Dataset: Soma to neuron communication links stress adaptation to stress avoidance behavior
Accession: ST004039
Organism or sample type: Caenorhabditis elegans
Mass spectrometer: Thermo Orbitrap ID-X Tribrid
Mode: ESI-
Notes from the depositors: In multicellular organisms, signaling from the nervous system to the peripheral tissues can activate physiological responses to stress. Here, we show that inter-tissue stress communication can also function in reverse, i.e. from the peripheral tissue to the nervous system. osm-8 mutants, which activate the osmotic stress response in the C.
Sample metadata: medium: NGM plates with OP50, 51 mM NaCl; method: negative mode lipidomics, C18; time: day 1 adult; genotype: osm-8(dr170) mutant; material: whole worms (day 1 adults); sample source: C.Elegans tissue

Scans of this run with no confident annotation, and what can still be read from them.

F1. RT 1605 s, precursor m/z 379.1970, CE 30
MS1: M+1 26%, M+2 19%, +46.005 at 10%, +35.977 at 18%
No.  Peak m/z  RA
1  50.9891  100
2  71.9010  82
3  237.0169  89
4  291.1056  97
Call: Tentative composition C17H31O9-. This scan alone may not settle the call. Some main peaks are unassigned, so the spectrum may be mixed.

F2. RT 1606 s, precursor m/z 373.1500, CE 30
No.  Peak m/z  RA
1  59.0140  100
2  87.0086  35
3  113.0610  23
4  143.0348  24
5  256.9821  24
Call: Composition C17H25O9-; not identified further. This scan alone may not settle the call. Estimated probability 0.95. The spectrum may be mixed.
Fragment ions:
  59.0140 C2H3O2-
  87.0086 C3H3O3-
  113.0610 C6H9O2-
  143.0348 C6H7O4-

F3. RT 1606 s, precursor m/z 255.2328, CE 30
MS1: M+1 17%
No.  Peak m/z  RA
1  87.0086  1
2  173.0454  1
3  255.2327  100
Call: Composition C16H31O2-; not identified further. This scan alone may not settle the call.

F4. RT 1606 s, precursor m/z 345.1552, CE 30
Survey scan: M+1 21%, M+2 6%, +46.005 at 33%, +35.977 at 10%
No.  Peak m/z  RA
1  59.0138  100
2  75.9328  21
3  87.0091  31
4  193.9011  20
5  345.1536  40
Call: Tentative composition C16H25O8-. Estimated probability 0.86.
Fragment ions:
  59.0138 C2H3O2-
  87.0091 C3H3O3-
  345.1536 precursor

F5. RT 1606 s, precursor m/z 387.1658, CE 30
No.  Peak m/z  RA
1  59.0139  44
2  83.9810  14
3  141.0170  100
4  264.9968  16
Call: Tentative composition C18H27O9-. This scan alone may not settle the call. Some main peaks are unassigned, so the spectrum may be mixed. The spectrum may be mixed.

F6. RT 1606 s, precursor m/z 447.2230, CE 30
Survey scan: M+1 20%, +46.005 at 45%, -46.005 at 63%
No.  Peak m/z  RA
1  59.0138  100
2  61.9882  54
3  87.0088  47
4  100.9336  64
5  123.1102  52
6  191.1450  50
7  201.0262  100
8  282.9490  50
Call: Tentative composition C21H35O10-. This scan alone may not settle the call. Estimated probability 0.71.
Fragment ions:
  59.0138 C2H3O2-
  87.0088 C3H3O3-
  191.1450 C13H19O-
  201.0262 C4H9O9-

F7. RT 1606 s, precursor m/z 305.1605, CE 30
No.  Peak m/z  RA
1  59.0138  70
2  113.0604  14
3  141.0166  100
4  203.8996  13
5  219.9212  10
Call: Tentative composition C14H25O7-. This ion alone may not settle the call. Some main peaks are unassigned, so the spectrum may be mixed. The spectrum may be mixed.

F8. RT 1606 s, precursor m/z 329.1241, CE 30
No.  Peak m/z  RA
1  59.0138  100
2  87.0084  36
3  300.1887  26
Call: Tentative composition C15H21O8-. Estimated probability 0.54. The spectrum may be mixed.
Fragment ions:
  59.0138 C2H3O2-
  87.0084 C3H3O3-

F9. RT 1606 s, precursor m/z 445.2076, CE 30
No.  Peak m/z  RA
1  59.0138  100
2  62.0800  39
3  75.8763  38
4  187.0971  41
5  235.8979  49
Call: Tentative composition C21H33O10-. This ion alone may not settle the call. Estimated probability 0.60. The spectrum may be mixed.
Fragment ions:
  59.0138 C2H3O2-
  187.0971 C9H15O4-

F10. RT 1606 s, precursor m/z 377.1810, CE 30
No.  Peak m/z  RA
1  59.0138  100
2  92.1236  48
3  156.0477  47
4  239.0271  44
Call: Tentative composition C17H29O9-. Some main peaks are unassigned, so the spectrum may be mixed. The spectrum may be mixed.

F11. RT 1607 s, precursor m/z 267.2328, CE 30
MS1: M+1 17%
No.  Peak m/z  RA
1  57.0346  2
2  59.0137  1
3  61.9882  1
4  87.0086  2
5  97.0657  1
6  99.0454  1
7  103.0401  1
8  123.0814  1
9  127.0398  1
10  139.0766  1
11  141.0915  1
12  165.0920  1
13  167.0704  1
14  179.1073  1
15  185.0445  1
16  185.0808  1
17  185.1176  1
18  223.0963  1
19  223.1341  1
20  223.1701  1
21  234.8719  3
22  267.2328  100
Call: Composition C17H31O2-; not identified further.

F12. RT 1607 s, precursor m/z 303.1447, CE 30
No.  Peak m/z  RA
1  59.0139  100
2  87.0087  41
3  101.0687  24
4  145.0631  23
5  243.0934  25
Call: Tentative composition C14H23O7-. Estimated probability 0.64. The spectrum may be mixed.
Fragment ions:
  59.0139 C2H3O2-
  87.0087 C3H3O3-

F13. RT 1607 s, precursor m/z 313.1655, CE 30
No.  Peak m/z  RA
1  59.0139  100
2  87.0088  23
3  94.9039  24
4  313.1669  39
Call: Tentative composition C16H25O6-. Estimated probability 0.87. The spectrum may be mixed.
Fragment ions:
  59.0139 C2H3O2-
  87.0088 C3H3O3-
  313.1669 precursor

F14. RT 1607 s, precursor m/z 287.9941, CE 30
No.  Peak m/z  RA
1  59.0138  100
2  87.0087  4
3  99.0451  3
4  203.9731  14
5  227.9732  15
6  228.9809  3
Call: Mass differences fit C2H4O2 to 227.9732. Tentative formulas, best first: C10H8Cl2N3O3- (score 0.42, explains 91%); C8H8N3O5P2- (score 0.38, explains 91%).

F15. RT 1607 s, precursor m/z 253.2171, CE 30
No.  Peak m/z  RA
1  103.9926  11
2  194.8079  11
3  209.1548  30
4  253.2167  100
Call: Likely formula C16H30O2 ([M-H]-, ion C16H29O2-). Estimated probability 0.73. The spectrum may be mixed.
Fragment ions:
  209.1548 C13H21O2- (C3H8 lost)
  253.2167 precursor
